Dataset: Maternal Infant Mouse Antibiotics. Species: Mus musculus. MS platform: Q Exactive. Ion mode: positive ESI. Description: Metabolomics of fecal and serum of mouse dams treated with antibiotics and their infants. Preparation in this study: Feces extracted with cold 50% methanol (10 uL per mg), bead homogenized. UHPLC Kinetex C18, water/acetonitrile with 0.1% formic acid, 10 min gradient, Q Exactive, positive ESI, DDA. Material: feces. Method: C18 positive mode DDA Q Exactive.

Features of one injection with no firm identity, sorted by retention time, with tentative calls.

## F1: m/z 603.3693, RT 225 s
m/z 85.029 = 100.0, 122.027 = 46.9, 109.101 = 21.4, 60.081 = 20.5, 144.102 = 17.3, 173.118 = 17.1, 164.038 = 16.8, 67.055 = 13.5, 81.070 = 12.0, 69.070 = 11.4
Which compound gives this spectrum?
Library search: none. Ranked ion formulas (unconfirmed): C30H55N2O8S+ (94% of fragment height). Small ions: 173.118 C9H17O3+, 144.102 C7H14NO2+, 109.101 C8H13+, 85.029 C4H5O2+, 81.070 C6H9+, 69.070 C5H9+, 67.055 C5H7+, 60.081 C3H10N+. Possible markers: 85.029 (the acylcarnitine marker).

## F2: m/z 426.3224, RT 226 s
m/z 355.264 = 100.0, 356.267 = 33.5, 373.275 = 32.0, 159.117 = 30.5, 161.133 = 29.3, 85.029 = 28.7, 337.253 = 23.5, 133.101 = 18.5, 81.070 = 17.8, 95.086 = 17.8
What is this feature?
Likely Muricholic acid, CC(CCC(=O)O)C1CCC2C3C(O)C(O)C4CC(O)CCC4(C)C3CCC12C or a close isomer (C24H40O5, [M+NH4]+). Confidence 0.78.
Ranked candidates for C24H40O5 [M+NH4]+: CC(CCC(=O)O)C1CCC2C3CCC4CCC(O)C(O)(O)C4(C)C3CCC12C (8%); Muricholic acid, CC(CCC(=O)O)C1CCC2C3C(O)C(O)C4CC(O)CCC4(C)C3CCC12C (4%); 3beta,5alpha,6beta-Trihydroxycholan-24-oic Acid, CC(CCC(=O)O)C1CCC2C3CC(O)C4(O)CC(O)CCC4(C)C3CCC12C (4%); something else (84%)
Fragment ions: 373.275 C24H37O3+ (loss of 2 H2O + NH3); 355.264 C24H35O2+ (loss of H9NO3); 337.253 C24H33O+ (loss of H11NO4); 161.133 C12H17+; 159.117 C12H15+; 133.101 C10H13+; 95.086 C7H11+; 85.029 C4H5O2+; 81.070 C6H9+

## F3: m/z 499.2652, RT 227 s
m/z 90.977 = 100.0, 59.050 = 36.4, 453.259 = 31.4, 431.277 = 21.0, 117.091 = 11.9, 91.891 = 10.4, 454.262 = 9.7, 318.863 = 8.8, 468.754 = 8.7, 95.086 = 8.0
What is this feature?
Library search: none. No confident formula. Mass differences fit CH2O2 to 453.259. Small ions: 117.091 C6H13O2+, 95.086 C7H11+, 59.050 C3H7O+.

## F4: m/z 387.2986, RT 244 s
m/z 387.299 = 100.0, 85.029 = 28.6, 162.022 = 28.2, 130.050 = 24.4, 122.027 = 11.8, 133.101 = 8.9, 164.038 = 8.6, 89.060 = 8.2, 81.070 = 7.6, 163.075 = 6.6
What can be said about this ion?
Tentatively the lipid FA 18:3;O amide of putrescine (C22H40N2O2, [M+Na]+). Another ion of the same compound would help confirm this. Confidence 0.76.
Fragment ions: 387.299 C22H40N2NaO2+ (precursor); 163.075 C10H11O2+; 133.101 C10H13+; 130.050 C6H7N2Na+•; 85.029 C4H5O2+; 81.070 C6H9+

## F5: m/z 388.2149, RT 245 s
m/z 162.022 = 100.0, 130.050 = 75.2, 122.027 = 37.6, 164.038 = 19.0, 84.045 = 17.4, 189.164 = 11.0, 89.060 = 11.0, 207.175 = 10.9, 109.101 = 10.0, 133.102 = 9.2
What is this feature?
Tentative composition C19H34NO5S+. Another ion of the same compound would help confirm this. Confidence 0.55.
Fragment ions: 207.175 C14H23O+; 189.164 C14H21+; 164.038 C5H10NO3S+; 162.022 C5H8NO3S+; 133.102 C10H13+; 130.050 C5H8NO3+; 122.027 C3H8NO2S+; 109.101 C8H13+; 84.045 C4H6NO+

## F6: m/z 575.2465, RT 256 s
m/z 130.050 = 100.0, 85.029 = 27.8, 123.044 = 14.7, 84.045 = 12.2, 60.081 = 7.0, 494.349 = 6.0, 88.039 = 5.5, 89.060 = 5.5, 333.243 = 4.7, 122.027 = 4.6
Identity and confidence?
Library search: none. Ranked ion formulas (unconfirmed): C25H39N2O13+ (79% of fragment height). Small ions: 130.050 C5H8NO3+, 123.044 C7H7O2+, 89.060 C4H9O2+, 88.039 C3H6NO2+, 85.029 C4H5O2+, 84.045 C4H6NO+, 60.081 C3H10N+. Possible markers: 85.029 (the acylcarnitine marker).

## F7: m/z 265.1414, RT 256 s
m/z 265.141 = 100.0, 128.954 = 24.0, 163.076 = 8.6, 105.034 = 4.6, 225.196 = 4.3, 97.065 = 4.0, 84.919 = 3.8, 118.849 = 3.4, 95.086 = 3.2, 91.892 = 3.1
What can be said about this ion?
Ion formula C13H22NaO4+; adduct and structure open. Another ion of the same compound would help confirm this.

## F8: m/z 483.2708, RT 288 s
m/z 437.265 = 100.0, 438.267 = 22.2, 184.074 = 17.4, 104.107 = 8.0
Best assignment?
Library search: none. Ranked ion formulas (unconfirmed): C24H39N2O8+ (63% of fragment height). The first would be C24H38N2O8 as [M+H]+. Assuming C24H39N2O8+: fragment formulas: 437.265 C23H37N2O6+, 104.107 C5H14NO+. Mass differences fit CH2O2 to 437.265.

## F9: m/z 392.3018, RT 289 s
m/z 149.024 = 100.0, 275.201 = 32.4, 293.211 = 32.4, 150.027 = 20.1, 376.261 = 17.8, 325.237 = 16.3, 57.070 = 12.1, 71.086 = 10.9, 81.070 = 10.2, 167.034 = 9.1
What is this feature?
Tentative composition C20H42NO6+.

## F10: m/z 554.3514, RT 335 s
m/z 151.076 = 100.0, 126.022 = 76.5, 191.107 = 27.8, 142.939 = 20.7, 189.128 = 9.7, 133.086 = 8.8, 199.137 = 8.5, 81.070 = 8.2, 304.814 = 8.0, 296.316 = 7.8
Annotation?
Ion C30H52NO6S+, likely [M+H]+ of C30H51NO6S; structure open. A better scan would help confirm this. Confidence 0.90.
Ranked candidates for C30H51NO6S [M+H]+: Cc1c(O)cc2c(c1C)OC(C)(CCCC(C)CCCC(C)CCCC(C)C(=O)NCCS(=O)(=O)O)CC2 (in silico) (18%); something else (82%)
Fragment ions: 191.107 C12H15O2+; 189.128 C13H17O+; 151.076 C9H11O2+; 126.022 C2H8NO3S+; 81.070 C6H9+

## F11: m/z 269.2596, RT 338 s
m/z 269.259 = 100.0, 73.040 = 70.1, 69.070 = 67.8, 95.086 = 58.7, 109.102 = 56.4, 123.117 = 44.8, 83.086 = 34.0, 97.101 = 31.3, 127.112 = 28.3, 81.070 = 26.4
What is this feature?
Ion C16H33N2O+, likely [M+H]+ of C16H32N2O; structure open. Confidence 0.71.
Fragment ions: 269.259 C16H33N2O+ (precursor); 127.112 C8H15O+; 123.117 C9H15+; 109.102 C8H13+; 97.101 C7H13+; 95.086 C7H11+; 83.086 C6H11+; 81.070 C6H9+; 73.040 C2H5N2O+; 69.070 C5H9+

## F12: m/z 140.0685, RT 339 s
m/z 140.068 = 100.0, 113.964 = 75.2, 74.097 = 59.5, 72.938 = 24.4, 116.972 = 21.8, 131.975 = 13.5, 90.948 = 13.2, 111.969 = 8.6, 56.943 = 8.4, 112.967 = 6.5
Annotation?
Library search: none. No confident formula.

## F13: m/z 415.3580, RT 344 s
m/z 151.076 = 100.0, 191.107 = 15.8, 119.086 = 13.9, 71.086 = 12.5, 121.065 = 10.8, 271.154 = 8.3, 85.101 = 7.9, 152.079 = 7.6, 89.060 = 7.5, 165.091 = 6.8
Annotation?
Tentative composition C28H47O2+. Confidence 0.74.
Ranked candidates for C28H46O2 [M+H]+: CC(C)=CCCC(C)CCCC(C)CCCC1(C)CCc2cc(O)c(C)c(C)c2O1 (18%); CC(C)=CCCC(C)CCCC(C)CCCC1(C)CCc2c(C)c(O)cc(C)c2O1 (16%); something else (66%)
Fragment ions: 191.107 C12H15O2+; 165.091 C10H13O2+; 151.076 C9H11O2+; 121.065 C8H9O+; 119.086 C9H11+; 85.101 C6H13+; 71.086 C5H11+

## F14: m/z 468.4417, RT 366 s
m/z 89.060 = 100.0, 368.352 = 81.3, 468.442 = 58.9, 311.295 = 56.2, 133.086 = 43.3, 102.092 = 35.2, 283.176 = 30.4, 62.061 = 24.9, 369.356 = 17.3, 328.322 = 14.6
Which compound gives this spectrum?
Tentatively CCCCCCCCCCCCCCCCCC(=O)OCCN1C(C)(C)CC(O)CC1(C)C or a related isomer (C29H57NO3, [M+H]+). Likely class: Fatty Acyls. Confidence 0.51.
Ranked candidates for C29H57NO3 [M+H]+: CCCCCCCCCCCCCCCCCC(=O)OCCN1C(C)(C)CC(O)CC1(C)C (39%); something else (61%)
Fragment ions: 468.442 C29H58NO3+ (precursor); 368.352 C23H46NO2+; 328.322 C20H42NO2+; 311.295 C20H39O2+; 102.092 C5H12NO+; 62.061 C2H8NO+

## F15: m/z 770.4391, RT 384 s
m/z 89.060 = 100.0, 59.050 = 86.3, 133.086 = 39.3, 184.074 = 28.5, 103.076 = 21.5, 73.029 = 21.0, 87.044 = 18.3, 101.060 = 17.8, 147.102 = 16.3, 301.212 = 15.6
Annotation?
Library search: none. No confident formula. Small ions: 147.102 C7H15O3+, 133.086 C6H13O3+, 103.076 C5H11O2+, 101.060 C5H9O2+, 89.060 C4H9O2+, 87.044 C4H7O2+, 73.029 C3H5O2+. Possible markers: 133.086 (polyethylene glycol unit), 89.060 (polyethylene glycol unit).

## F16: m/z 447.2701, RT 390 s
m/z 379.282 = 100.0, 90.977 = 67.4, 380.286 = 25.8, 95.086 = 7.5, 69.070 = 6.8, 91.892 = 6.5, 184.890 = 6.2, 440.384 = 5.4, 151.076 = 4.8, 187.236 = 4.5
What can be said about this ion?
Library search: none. No confident formula. Small ions: 95.086 C7H11+, 69.070 C5H9+.

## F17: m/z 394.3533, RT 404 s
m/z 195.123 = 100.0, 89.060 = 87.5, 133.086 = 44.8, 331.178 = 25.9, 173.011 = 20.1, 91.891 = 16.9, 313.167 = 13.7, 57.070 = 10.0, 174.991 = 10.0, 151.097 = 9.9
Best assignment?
Ion C21H48NO5+, likely [M+NH4]+ of C21H44O5; structure open. Confidence 0.72.
Ranked candidates for C21H44O5 [M+NH4]+: 2-[2-[2-(2-tridecoxyethoxy)ethoxy]ethoxy]ethanol, CCCCCCCCCCCCCOCCOCCOCCOCCO (8%); 2-[2-[2-(2-tridecan-7-yloxyethoxy)ethoxy]ethoxy]ethanol, CCCCCCC(CCCCCC)OCCOCCOCCOCCO (5%); CCCCCCCCCCCC(C)OCCOCCOCCOCCO (in silico) (5%); something else (82%)
Fragment ions: 195.123 C8H19O5+; 151.097 C6H15O4+; 57.070 C4H9+

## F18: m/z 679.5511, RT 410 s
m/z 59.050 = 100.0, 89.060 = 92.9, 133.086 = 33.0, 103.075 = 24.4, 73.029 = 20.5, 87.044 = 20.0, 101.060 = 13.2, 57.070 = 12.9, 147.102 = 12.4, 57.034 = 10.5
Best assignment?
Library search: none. No confident formula. Small ions: 147.102 C7H15O3+, 133.086 C6H13O3+, 103.075 C5H11O2+, 101.060 C5H9O2+, 89.060 C4H9O2+, 87.044 C4H7O2+, 73.029 C3H5O2+, 59.050 C3H7O+, 57.070 C4H9+, 57.034 C3H5O+. Possible markers: 133.086 (polyethylene glycol unit), 89.060 (polyethylene glycol unit).

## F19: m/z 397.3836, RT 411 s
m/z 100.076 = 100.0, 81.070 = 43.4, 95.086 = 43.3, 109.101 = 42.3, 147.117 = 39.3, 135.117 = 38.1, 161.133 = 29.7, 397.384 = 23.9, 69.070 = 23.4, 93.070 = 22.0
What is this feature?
Tentative composition C29H49+. Likely class: Steroids and steroid derivatives. Confidence 0.86.
Fragment ions: 397.384 C29H49+ (precursor); 161.133 C12H17+; 147.117 C11H15+; 135.117 C10H15+; 109.101 C8H13+; 95.086 C7H11+; 93.070 C7H9+; 81.070 C6H9+; 69.070 C5H9+

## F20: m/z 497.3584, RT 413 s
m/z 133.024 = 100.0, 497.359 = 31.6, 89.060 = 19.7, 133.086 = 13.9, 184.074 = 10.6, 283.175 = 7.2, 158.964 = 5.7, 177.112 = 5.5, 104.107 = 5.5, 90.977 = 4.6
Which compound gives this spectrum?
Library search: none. No confident formula. Small ions: 133.086 C6H13O3+, 104.107 C5H14NO+, 89.060 C4H9O2+. Possible markers: 89.060 (polyethylene glycol unit).

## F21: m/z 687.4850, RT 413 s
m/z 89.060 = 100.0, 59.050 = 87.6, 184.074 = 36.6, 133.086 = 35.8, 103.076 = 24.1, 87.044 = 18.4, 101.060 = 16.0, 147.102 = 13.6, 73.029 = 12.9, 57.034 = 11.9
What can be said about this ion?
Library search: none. No confident formula. Small ions: 147.102 C7H15O3+, 133.086 C6H13O3+, 103.076 C5H11O2+, 101.060 C5H9O2+, 89.060 C4H9O2+, 87.044 C4H7O2+, 73.029 C3H5O2+, 59.050 C3H7O+, 57.034 C3H5O+. Possible markers: 133.086 (polyethylene glycol unit), 89.060 (polyethylene glycol unit).

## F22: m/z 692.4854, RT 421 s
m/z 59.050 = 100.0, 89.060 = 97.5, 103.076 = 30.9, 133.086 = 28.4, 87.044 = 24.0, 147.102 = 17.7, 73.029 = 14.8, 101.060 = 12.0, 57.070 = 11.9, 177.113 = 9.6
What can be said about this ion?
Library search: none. Ranked ion formulas (unconfirmed): C38H66N3O8+ (94% of fragment height); C36H71NO9P+ (94% of fragment height). Small ions: 147.102 C7H15O3+, 133.086 C6H13O3+, 103.076 C5H11O2+, 101.060 C5H9O2+, 89.060 C4H9O2+, 87.044 C4H7O2+, 73.029 C3H5O2+, 59.050 C3H7O+, 57.070 C4H9+. Possible markers: 133.086 (polyethylene glycol unit), 89.060 (polyethylene glycol unit).

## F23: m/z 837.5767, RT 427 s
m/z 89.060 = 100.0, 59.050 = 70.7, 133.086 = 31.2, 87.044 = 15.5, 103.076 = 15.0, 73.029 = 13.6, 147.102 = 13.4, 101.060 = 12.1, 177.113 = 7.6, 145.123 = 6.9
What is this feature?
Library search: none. No confident formula. Small ions: 147.102 C7H15O3+, 145.123 C8H17O2+, 133.086 C6H13O3+, 103.076 C5H11O2+, 101.060 C5H9O2+, 89.060 C4H9O2+, 87.044 C4H7O2+, 73.029 C3H5O2+, 59.050 C3H7O+. Possible markers: 133.086 (polyethylene glycol unit), 89.060 (polyethylene glycol unit).

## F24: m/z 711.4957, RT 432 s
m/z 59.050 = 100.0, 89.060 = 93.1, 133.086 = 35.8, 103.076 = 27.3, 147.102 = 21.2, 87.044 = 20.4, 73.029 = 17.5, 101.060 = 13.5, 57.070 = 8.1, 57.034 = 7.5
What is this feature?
Tentative composition C38H73NaO8P+. Another ion of the same compound would help confirm this. Confidence 0.76.
Fragment ions: 147.102 C7H15O3+; 103.076 C5H11O2+; 101.060 C5H9O2+; 87.044 C4H7O2+; 73.029 C3H5O2+; 59.050 C3H7O+; 57.070 C4H9+; 57.034 C3H5O+

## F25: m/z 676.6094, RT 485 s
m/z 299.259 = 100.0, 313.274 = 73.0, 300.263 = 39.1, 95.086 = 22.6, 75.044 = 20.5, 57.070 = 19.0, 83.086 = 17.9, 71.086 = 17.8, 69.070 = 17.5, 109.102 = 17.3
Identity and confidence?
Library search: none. No confident formula. Small ions: 109.102 C8H13+, 95.086 C7H11+, 83.086 C6H11+, 75.044 C3H7O2+, 71.086 C5H11+, 69.070 C5H9+.
